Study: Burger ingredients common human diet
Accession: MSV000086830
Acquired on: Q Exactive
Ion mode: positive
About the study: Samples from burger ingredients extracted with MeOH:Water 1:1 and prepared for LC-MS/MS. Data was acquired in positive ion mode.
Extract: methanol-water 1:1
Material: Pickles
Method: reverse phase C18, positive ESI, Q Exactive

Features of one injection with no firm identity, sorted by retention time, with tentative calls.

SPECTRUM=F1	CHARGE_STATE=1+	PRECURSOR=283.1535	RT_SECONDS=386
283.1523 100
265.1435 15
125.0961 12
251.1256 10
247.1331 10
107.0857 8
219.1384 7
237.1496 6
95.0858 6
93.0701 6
Precursor loses H2O to 265.1435, 2 H2O to 247.1331, CH2O2 + H2O to 219.1384. By mass alone: 125.0961 C8H13O+, 107.0857 C8H11+, 95.0858 C7H11+, 93.0701 C7H9+.

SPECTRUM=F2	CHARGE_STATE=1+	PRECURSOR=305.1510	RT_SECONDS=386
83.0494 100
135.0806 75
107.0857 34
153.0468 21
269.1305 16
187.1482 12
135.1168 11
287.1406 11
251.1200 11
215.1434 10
Precursor loses H2O to 287.1406, 2 H2O to 269.1305, 3 H2O to 251.1200. By mass alone: 135.0806 C9H11O+, 107.0857 C8H11+, 83.0494 C5H7O+. Formula candidates: C14H26O5P+ 0.25; C16H21N2O4+ 0.10.

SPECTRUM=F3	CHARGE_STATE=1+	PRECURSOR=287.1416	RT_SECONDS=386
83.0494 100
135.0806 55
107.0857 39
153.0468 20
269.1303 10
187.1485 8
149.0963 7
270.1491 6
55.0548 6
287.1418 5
Formula candidates: C14H24O4P+ 0.50. The first would be C14H23O4P as [M+H]+. If C14H24O4P+: peaks explained: 269.1303 C14H22O3P+, 187.1485 C14H19+, 149.0963 C10H13O+, 135.0806 C9H11O+, 107.0857 C8H11+, 83.0494 C5H7O+, 55.0548 C4H7+.

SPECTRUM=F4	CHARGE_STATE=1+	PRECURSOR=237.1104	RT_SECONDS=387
237.1101 100 [precursor]
213.9232 27
95.0856 18 [C7H11+]
95.0495 14 [C6H7O+]
109.0650 13 [C7H9O+]
81.0701 13 [C6H9+]
183.9129 11
93.0699 9 [C7H9+]
201.1642 8
172.9777 8
Tentative composition C11H18NaO4+. This ion alone may not settle the call. Estimated probability 0.84.

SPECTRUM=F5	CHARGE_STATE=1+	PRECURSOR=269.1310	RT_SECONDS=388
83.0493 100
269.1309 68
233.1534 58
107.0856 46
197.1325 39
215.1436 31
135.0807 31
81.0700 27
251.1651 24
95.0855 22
Precursor loses HCl to 233.1534. By mass alone: 135.0807 C9H11O+, 107.0856 C8H11+, 95.0855 C7H11+, 83.0493 C5H7O+, 81.0700 C6H9+. Formula candidates: C15H22ClO2+ 0.09.

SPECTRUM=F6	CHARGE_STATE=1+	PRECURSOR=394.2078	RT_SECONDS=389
152.0569 100 [C5H6N5O+]
376.1985 27 [C18H26N5O4+ (loss of H2O)]
394.2072 26 [precursor]
193.1225 10 [C12H17O2+]
136.0619 10 [C5H6N5+]
147.1170 6 [C11H15+]
81.0338 6 [C5H5O+]
83.0857 4 [C6H11+]
119.0857 4
81.0701 4
Tentative composition C18H28N5O5+. Estimated probability 0.65.

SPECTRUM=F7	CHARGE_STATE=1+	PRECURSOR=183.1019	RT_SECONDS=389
113.9638 100
95.0856 84 [C7H11+ (loss of C3H4O3)]
72.0812 75
137.0963 59 [C9H13O+ (loss of CH2O2)]
165.0913 58 [C10H13O2+ (loss of H2O)]
100.0758 52
119.0857 51 [C9H11+ (loss of CH2O2 + H2O)]
183.1019 46 [precursor]
109.1013 42 [C8H13+ (loss of C2H2O3)]
93.0701 29 [C7H9+ (loss of C3H6O3)]
Ion C10H15O3+, likely [M+H]+ of C10H14O3; structure open. Estimated probability 0.81.

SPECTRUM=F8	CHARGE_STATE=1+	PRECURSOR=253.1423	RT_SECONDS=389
253.1415 100 [precursor]
177.0548 32
235.1686 20
81.0702 19 [C6H9+]
235.1327 19
119.0857 16 [C9H11+]
217.1228 15
107.0491 15 [C7H7O+]
93.0699 15 [C7H9+]
147.1170 13 [C11H15+]
Tentative composition C12H22NaO4+. This ion alone may not settle the call. Estimated probability 0.70.
